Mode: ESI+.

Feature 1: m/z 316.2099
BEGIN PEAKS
peak 316.2105 / 100 = C16H30NO5+ precursor
peak 314.1765 / 3
peak 314.1227 / 2
peak 312.1348 / 3
peak 300.1400 / 3
peak 298.1163 / 5
peak 245.0904 / 2
peak 230.1550 / 2
peak 227.1713 / 5
peak 217.1379 / 2
peak 216.1207 / 48 = C10H18NO4+
peak 207.0934 / 2
peak 204.1266 / 2
peak 199.1839 / 4
peak 188.0719 / 2
peak 185.0701 / 2
peak 184.0768 / 2
peak 176.0922 / 12
peak 173.1263 / 5
peak 170.0571 / 3
peak 164.0615 / 2
peak 159.0625 / 9 = C7H11O4+
peak 156.0718 / 2
peak 136.0716 / 2
peak 130.0620 / 3
peak 129.1009 / 2
peak 125.0609 / 2
peak 123.1150 / 3 = C9H15+
peak 116.0693 / 7 = C5H10NO2+
peak 86.0961 / 9 = C5H12N+
END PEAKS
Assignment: Tentative composition C16H30NO5+. This scan alone may not settle the call. (p = 0.72). RT 125 s.
Ranked candidates for C16H29NO5 [M+H]+: COC(=O)CCC(=O)OCCN1C(C)(C)CC(O)CC1(C)C: 0.24; C=C(CC(=O)OC)OOCCN1C(C)(C)CC(O)CC1(C)C: 0.12; not listed: 0.64

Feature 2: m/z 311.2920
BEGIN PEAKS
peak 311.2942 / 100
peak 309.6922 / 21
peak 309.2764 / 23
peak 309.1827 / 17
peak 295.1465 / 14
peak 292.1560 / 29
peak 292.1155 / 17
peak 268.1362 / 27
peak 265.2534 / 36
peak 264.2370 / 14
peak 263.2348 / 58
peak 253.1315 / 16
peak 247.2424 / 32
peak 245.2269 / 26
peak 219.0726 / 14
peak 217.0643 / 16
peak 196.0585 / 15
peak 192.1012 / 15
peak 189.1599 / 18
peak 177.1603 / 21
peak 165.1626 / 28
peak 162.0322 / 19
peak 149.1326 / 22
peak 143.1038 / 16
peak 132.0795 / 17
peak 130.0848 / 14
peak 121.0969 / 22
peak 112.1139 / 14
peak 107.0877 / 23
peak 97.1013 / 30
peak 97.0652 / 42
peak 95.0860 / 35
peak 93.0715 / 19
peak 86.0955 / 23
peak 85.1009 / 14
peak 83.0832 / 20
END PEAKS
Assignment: Small ions: 165.1626 C12H21+, 97.1013 C7H13+, 97.0652 C6H9O+, 95.0860 C7H11+, 86.0955 C5H12N+, 85.1009 C6H13+, 83.0832 C6H11+. Formula: undetermined. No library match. RT 125 s.

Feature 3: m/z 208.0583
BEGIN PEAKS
peak 208.0581 / 49 = C10H10NO4+ precursor
peak 203.9346 / 3
peak 202.1452 / 3
peak 198.1187 / 3
peak 195.1152 / 3
peak 191.0534 / 2
peak 190.0475 / 22 = C10H8NO3+ (H2O lost)
peak 185.0466 / 3
peak 184.1092 / 3
peak 182.0935 / 3
peak 162.0532 / 100 = C9H8NO2+ (CH2O2 lost)
peak 162.0181 / 3
peak 161.0466 / 3
peak 159.0764 / 4
peak 157.1055 / 2
peak 148.1129 / 2
peak 148.0335 / 3
peak 147.0775 / 4
peak 146.9971 / 3
peak 145.0208 / 3
peak 133.0290 / 3
peak 132.9558 / 3
peak 130.9963 / 4
peak 129.0975 / 3
peak 125.9815 / 2
peak 106.9973 / 4
peak 97.9919 / 2
peak 95.0596 / 2
peak 94.0369 / 4
peak 86.0968 / 4
END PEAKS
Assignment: C10H10NO4+; most likely C10H9NO4 as [M+H]+. No structure assigned. Class: Indoles and derivatives. This scan alone may not settle the call. (p = 0.91). RT 132 s.
Ranked candidates for C10H9NO4 [M+H]+: 2-(7-hydroxy-2-oxo-1,3-dihydroindol-3-yl)acetic acid, O=C(O)CC1C(=O)Nc2c(O)cccc21: 0.12; 2-(6-hydroxy-2-oxo-1,3-dihydroindol-3-yl)acetic acid, O=C(O)CC1C(=O)Nc2cc(O)ccc21: 0.04; 2-(5-hydroxy-2-oxo-1,3-dihydroindol-3-yl)acetic acid, O=C(O)CC1C(=O)Nc2ccc(O)cc21 (in silico): 0.03; not listed: 0.81

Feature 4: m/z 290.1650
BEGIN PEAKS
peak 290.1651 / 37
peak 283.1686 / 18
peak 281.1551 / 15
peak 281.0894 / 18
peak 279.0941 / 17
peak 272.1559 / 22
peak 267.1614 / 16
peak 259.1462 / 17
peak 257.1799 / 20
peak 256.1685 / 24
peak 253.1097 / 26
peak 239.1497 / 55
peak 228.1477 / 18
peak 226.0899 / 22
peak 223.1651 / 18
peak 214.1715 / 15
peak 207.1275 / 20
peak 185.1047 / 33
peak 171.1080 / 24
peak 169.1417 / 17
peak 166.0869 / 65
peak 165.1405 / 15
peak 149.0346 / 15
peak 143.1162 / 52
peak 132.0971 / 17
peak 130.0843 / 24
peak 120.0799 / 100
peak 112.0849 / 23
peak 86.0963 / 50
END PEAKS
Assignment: Small ions: 120.0799 C8H10N+, 86.0963 C5H12N+. Formula: undetermined. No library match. RT 132 s.

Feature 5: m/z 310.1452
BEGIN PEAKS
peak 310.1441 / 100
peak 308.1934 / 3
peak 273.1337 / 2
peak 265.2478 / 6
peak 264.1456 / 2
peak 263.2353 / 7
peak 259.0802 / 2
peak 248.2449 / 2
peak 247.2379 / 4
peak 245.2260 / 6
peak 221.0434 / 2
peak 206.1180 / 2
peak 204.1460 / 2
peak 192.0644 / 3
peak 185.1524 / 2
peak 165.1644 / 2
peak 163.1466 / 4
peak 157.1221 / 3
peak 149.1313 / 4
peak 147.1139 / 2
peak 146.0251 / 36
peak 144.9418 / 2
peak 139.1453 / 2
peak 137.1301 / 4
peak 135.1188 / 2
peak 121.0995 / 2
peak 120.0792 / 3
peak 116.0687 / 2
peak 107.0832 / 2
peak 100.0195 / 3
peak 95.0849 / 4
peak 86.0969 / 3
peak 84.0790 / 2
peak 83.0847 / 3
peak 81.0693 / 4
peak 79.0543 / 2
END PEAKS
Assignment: Small ions: 116.0687 C5H10NO2+, 95.0849 C7H11+, 86.0969 C5H12N+, 84.0790 C5H10N+, 83.0847 C6H11+, 81.0693 C6H9+, 79.0543 C6H7+. Candidate ion formulas, none certain: C16H24NO3S+, score 0.44. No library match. RT 133 s.

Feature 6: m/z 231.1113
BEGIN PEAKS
peak 231.1097 / 100 = C13H15N2O2+ precursor
peak 228.1682 / 11
peak 225.0315 / 5
peak 223.1050 / 7
peak 216.1350 / 5
peak 215.0962 / 9
peak 214.0844 / 30 = C13H12NO2+ (NH3 lost)
peak 210.1315 / 10
peak 209.9850 / 5
peak 205.2079 / 11
peak 203.1142 / 6 = C12H15N2O+ (CO lost)
peak 203.0496 / 8
peak 203.0261 / 7
peak 193.0953 / 7 = C10H13N2O2+ (C3H2 lost)
peak 191.9964 / 6
peak 190.9406 / 6
peak 188.0674 / 10 = C11H10NO2+ (C2H5N lost)
peak 184.0136 / 8
peak 180.0246 / 5
peak 175.0304 / 8
peak 170.0946 / 6 = C12H12N+ (CH3NO2 lost)
peak 169.9690 / 11
peak 169.0759 / 7 = C11H9N2+ (C2H6O2 lost)
peak 168.0729 / 5
peak 166.1135 / 5
peak 158.0940 / 81 = C11H12N+ (C2H3NO2 lost)
peak 157.0855 / 8
peak 149.0647 / 6
peak 144.0762 / 5
peak 143.0763 / 9
peak 141.0664 / 5
peak 136.0900 / 10
peak 131.0575 / 7
peak 125.1288 / 7
peak 116.0733 / 9
END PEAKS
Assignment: Tentatively Tetrahydroharman-3-carboxylic acid, CC1NC(C(=O)O)Cc2c1[nH]c1ccccc21 or a related isomer (C13H14N2O2, [M+H]+). (p = 0.58). RT 134 s.
Ranked candidates for C13H14N2O2 [M+H]+: Tetrahydroharman-3-carboxylic acid, CC1NC(C(=O)O)Cc2c1[nH]c1ccccc21: 0.43; not listed: 0.57

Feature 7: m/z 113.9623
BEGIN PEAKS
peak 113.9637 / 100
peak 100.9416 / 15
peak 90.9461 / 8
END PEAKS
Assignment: Probably not a sample metabolite as such: iron adduct ion, FeC2H4NO+. This scan alone may not settle the call. (p = 0.93). RT 134 s.

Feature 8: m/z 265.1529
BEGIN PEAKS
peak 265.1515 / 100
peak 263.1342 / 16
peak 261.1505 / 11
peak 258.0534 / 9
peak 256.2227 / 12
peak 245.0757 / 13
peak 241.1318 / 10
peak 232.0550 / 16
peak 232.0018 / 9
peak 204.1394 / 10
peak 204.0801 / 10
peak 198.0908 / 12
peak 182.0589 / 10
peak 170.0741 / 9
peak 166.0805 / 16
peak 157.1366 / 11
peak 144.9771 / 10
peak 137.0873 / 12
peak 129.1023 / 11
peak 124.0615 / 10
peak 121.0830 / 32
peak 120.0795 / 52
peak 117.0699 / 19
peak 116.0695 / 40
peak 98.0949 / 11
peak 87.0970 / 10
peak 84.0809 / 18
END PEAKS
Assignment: Ion formula C14H21N2O3+; adduct and structure open. This scan alone may not settle the call. RT 135 s.

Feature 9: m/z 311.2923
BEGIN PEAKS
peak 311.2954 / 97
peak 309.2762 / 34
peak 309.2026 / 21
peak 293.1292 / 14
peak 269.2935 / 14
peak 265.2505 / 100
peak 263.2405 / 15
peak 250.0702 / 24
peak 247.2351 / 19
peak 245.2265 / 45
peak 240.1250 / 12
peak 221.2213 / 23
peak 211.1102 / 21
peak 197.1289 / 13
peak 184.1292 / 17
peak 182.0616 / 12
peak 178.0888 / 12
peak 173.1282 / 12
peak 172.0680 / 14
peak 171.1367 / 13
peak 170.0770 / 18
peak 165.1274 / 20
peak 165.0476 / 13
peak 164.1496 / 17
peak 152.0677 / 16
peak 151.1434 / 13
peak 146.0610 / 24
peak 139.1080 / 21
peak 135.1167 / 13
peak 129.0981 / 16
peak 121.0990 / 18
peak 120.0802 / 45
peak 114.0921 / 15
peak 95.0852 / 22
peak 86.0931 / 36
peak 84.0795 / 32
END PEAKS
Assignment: Mass differences fit C2H6O to 265.2505. Small ions: 95.0852 C7H11+, 84.0795 C5H10N+. Formula: undetermined. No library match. RT 136 s.

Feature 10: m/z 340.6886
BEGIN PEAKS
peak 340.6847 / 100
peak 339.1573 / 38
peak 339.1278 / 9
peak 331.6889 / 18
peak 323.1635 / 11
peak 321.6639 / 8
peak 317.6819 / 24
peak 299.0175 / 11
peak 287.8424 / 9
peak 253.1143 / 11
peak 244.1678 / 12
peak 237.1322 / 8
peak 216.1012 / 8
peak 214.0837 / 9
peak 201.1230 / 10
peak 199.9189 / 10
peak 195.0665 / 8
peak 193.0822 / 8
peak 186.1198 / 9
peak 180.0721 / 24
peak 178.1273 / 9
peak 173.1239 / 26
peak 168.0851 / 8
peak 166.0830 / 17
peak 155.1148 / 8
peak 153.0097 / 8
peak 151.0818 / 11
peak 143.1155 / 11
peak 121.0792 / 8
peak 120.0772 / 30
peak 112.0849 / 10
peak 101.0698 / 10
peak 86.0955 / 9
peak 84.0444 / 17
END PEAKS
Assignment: Small ions: 101.0698 C4H9N2O+, 86.0955 C5H12N+, 84.0444 C4H6NO+. Formula: undetermined. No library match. RT 136 s.

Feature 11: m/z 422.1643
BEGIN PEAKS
peak 420.2312 / 6
peak 411.2021 / 5
peak 394.1090 / 5
peak 386.1527 / 5
peak 376.1354 / 10
peak 361.1983 / 5
peak 359.1172 / 14
peak 358.1095 / 100
peak 342.1872 / 5
peak 322.1095 / 5
peak 316.1051 / 6
peak 297.1608 / 6
peak 295.1310 / 6
peak 290.1574 / 5
peak 267.1176 / 6 = C12H20NaO5+
peak 265.1298 / 6
peak 256.0804 / 6 = C15H11N3Na+
peak 238.0713 / 7
peak 232.0949 / 5 = C13H14NO3+
peak 220.0562 / 5 = C9H11NNaO4+
peak 197.0472 / 5
peak 196.0579 / 12
peak 186.0915 / 5 = C12H12NO+
peak 182.0428 / 22 = C8H8NO4+
peak 179.0314 / 31
peak 178.0480 / 12 = C9H8NO3+
peak 166.0857 / 5 = C9H12NO2+
peak 151.0352 / 12
peak 150.0520 / 5
peak 149.0626 / 6
peak 136.0748 / 8 = C8H10NO+
peak 132.0411 / 6 = C6H7NNaO+
peak 130.0492 / 5 = C5H8NO3+
peak 129.0990 / 6
peak 120.0773 / 6
peak 86.0970 / 14 = C5H12N+
END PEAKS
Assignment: Tentative composition C21H25N3NaO5+. This ion alone may not settle the call. (p = 0.51). RT 136 s.

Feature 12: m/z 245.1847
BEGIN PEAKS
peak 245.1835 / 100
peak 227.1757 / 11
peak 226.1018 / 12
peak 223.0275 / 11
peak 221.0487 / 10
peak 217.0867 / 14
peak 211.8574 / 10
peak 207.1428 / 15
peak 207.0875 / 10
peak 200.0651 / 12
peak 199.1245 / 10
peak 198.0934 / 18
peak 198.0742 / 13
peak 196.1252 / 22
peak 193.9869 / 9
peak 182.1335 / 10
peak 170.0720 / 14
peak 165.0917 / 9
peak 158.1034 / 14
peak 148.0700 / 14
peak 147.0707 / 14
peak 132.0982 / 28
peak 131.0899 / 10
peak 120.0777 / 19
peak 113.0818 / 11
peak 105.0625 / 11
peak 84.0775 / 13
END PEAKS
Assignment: Ion formula C12H25N2O3+; adduct and structure open. This scan alone may not settle the call. Some main peaks are unassigned, so the spectrum may be mixed. RT 137 s.

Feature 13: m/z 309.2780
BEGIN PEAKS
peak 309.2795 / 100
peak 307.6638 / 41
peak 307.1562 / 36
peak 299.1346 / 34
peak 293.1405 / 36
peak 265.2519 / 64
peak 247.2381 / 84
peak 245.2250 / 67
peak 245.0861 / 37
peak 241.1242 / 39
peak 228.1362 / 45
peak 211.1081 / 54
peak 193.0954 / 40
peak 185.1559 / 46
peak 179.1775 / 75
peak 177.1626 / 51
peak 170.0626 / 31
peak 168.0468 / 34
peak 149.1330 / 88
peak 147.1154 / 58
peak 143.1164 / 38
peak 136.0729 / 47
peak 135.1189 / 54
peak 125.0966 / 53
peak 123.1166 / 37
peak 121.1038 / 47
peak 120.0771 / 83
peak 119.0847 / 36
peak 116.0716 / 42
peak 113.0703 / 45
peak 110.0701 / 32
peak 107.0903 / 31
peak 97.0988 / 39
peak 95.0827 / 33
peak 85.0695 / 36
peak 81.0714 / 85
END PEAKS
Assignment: Tentative composition C20H37O2+. RT 138 s.

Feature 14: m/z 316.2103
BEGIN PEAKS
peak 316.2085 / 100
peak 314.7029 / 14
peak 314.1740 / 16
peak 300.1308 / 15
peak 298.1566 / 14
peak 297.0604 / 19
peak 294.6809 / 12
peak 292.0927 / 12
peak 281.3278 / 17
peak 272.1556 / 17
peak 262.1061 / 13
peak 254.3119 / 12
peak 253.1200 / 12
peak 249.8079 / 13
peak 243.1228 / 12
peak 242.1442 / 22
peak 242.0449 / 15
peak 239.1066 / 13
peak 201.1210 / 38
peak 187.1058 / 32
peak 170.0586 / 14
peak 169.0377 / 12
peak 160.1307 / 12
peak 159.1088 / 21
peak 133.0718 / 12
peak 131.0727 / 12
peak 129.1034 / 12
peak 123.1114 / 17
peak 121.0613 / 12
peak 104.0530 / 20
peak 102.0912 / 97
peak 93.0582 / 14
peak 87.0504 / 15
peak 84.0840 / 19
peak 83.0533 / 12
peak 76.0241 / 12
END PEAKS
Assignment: Ion formula C16H30NO5+; adduct and structure open. This scan alone may not settle the call. Some main peaks are unassigned, so the spectrum may be mixed. RT 138 s.

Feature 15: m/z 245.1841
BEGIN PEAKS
peak 245.1835 / 100 = C12H25N2O3+ precursor
peak 237.1039 / 2
peak 235.1447 / 2
peak 232.1330 / 2
peak 228.0688 / 2
peak 227.1197 / 2
peak 223.0803 / 3
peak 223.0445 / 4
peak 222.9930 / 3
peak 221.1024 / 2
peak 214.1676 / 2
peak 202.0342 / 2
peak 201.1127 / 2
peak 199.1814 / 7
peak 192.0390 / 2
peak 189.1365 / 3
peak 182.1097 / 3
peak 179.0400 / 2
peak 175.0364 / 2
peak 173.1263 / 2
peak 173.0086 / 2
peak 171.1439 / 2
peak 171.0553 / 3
peak 157.1183 / 2
peak 154.0517 / 2
peak 132.0969 / 3
peak 130.0778 / 4
peak 116.0700 / 3
peak 101.1087 / 2
peak 87.0998 / 4
peak 86.0960 / 78 = C5H12N+
END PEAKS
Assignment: C12H25N2O3+; most likely C12H24N2O3 as [M+H]+. No structure assigned. Class: Carboxylic acids and derivatives. This scan alone may not settle the call. (p = 0.85). RT 139 s.
Ranked candidates for C12H24N2O3 [M+H]+: Leucylleucine, CC(C)CC(N)C(=O)NC(CC(C)C)C(=O)O: 0.06; H-Leu-Ile-OH, CCC(C)C(NC(=O)C(N)CC(C)C)C(=O)O: 0.06; H-Ile-Leu-OH, CCC(C)C(N)C(=O)NC(CC(C)C)C(=O)O: 0.03; not listed: 0.85

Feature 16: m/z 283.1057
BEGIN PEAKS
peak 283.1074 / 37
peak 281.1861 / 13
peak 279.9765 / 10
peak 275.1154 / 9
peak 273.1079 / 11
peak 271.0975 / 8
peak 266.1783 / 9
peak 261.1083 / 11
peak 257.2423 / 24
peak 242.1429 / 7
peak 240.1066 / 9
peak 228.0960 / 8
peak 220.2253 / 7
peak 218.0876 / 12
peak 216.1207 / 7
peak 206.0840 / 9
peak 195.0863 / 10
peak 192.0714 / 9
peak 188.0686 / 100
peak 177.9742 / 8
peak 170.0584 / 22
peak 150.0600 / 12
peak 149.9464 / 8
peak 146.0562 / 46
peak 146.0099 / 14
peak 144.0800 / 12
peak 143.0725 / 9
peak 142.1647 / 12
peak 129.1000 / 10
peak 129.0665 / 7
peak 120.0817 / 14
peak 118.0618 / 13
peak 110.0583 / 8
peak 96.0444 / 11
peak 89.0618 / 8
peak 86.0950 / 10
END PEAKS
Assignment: Tentative composition C16H15N2O3+. This scan alone may not settle the call. RT 143 s.

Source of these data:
Source: Mus musculus
Mass spectrometer: maXis
Method: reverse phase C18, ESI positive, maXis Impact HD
Strain: C57Bl/6
Time: 11 months
Extract: ethanol-water (9:1)
Antibiotics: none
Material: feces
Genotype: wild type
Treatment: normal chow diet
Health: NASH,lean, adenomas
Title: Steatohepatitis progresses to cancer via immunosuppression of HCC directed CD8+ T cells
